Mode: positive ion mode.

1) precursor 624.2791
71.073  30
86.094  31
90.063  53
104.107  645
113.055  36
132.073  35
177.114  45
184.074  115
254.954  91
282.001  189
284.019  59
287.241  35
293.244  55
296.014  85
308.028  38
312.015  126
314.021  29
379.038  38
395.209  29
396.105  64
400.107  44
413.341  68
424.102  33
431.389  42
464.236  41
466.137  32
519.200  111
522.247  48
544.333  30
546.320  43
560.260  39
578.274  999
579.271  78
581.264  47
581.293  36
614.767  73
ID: Mass differences fit CH2O2 to 578.274. Fragments with one fitting formula: 104.107 C5H14NO+. It comes off at 11.5 min.

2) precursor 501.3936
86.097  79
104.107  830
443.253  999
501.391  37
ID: Fragments with one fitting formula: 104.107 C5H14NO+, 86.097 C5H12N+. It comes off at 11.5 min.

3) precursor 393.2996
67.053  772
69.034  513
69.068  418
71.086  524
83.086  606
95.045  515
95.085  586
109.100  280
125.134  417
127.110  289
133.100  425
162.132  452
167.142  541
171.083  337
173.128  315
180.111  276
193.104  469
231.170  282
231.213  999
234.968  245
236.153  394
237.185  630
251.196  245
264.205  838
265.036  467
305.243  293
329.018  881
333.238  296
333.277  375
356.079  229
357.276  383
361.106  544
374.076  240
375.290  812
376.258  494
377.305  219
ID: Best ion formula, uncertain: C24H41O4+. It comes off at 11.6 min.

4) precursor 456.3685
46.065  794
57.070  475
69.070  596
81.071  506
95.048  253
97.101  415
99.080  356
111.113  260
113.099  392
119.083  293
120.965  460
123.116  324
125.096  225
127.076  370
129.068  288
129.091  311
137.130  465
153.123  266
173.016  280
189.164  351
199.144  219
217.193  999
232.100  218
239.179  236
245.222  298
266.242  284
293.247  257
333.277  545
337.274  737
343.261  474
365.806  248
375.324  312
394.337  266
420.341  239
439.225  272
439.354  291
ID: Fragments with one fitting formula: 97.101 C7H13+, 81.071 C6H9+, 69.070 C5H9+, 57.070 C4H9+, 46.065 C2H8N+. It comes off at 11.6 min.

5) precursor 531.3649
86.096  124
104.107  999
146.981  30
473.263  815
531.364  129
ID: Fragments with one fitting formula: 104.107 C5H14NO+, 86.096 C5H12N+. It comes off at 11.6 min.

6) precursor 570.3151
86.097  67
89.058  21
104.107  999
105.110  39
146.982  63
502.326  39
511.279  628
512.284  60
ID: Best ion formula, uncertain: C27H50NNaO8P+. It comes off at 11.6 min.
Peaks:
- 86.097 C5H12N+
- 104.107 C5H14NO+
- 146.982 C2H5NaO4P+

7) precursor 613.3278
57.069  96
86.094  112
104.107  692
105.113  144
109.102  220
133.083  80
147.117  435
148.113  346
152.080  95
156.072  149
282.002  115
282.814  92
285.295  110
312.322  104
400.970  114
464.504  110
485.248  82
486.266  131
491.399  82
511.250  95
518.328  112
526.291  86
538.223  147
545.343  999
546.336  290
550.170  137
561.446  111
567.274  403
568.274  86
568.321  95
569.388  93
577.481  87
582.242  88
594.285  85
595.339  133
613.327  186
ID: Fragments with one fitting formula: 148.113 C10H14N+, 147.117 C11H15+, 109.102 C8H13+, 104.107 C5H14NO+, 57.069 C4H9+. It comes off at 11.6 min.

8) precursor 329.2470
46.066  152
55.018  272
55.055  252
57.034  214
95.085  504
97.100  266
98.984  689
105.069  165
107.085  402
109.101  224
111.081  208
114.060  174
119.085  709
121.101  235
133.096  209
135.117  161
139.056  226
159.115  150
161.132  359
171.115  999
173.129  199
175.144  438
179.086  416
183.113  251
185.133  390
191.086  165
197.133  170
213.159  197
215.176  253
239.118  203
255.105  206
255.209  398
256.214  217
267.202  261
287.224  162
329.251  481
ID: Ion formula C22H33O2+; adduct and structure open. It comes off at 11.6 min.

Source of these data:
Sample origin: Homo sapiens
MS platform: 6545 Q-TOF LC/MS
This injection: dose: 5 uL injection; method: reversed-phase LC
Dataset: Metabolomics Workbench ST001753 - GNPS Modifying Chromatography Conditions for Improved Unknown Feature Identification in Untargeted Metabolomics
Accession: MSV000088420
